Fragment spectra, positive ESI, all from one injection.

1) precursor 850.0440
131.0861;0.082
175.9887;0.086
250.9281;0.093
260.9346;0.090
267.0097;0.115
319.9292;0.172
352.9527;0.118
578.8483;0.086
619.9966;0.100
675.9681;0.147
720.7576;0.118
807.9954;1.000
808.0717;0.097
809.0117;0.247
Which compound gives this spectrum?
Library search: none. No confident formula. Losses from the precursor: C3H6 to 807.9954. tR 6.2 min.

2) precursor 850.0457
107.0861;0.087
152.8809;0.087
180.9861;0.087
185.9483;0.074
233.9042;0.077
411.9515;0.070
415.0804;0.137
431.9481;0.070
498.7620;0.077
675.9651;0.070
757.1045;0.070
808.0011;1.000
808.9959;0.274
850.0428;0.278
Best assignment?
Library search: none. No confident formula. Losses from the precursor: C3H6 to 808.0011. tR 6.7 min.

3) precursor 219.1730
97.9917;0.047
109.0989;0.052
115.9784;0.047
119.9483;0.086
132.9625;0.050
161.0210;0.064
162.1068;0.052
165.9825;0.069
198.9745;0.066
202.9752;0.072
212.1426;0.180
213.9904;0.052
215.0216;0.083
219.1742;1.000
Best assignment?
Best ion formula, uncertain: C15H23O+. A better scan would help confirm this. tR 7.6 min.

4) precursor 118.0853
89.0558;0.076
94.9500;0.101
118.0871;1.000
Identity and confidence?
The ion is C5H12NO2+. A better scan would help confirm this. tR 7.8 min.

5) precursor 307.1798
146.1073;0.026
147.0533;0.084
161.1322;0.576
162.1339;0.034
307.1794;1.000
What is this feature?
The ion is C20H23N2O+. A better scan would help confirm this. tR 8.3 min.
Peaks: 307.1794: precursor; 161.1322: C12H17+

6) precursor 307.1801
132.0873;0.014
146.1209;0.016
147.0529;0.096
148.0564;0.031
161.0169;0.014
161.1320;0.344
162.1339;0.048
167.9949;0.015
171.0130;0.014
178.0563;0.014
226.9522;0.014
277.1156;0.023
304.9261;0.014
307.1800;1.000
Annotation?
The ion is C20H23N2O+. A better scan would help confirm this. tR 8.3 min.
Peaks: 307.1800: precursor; 161.1320: C12H17+

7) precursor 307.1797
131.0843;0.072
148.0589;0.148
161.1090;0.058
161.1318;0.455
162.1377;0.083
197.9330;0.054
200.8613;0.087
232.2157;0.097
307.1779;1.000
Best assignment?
The ion is C20H23N2O+. tR 8.3 min.

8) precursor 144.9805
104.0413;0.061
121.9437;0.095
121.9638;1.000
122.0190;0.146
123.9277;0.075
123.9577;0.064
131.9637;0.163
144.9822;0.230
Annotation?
Best ion formula, uncertain: C2H7ClO3P+. A better scan would help confirm this. Much of the strong signal is not assigned to this ion. tR 8.5 min.

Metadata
Organism: Citrus sinensis
MS platform: maXis 4G
Strain: Valencia orange
Extract: ethanol
Material: leaf
Title: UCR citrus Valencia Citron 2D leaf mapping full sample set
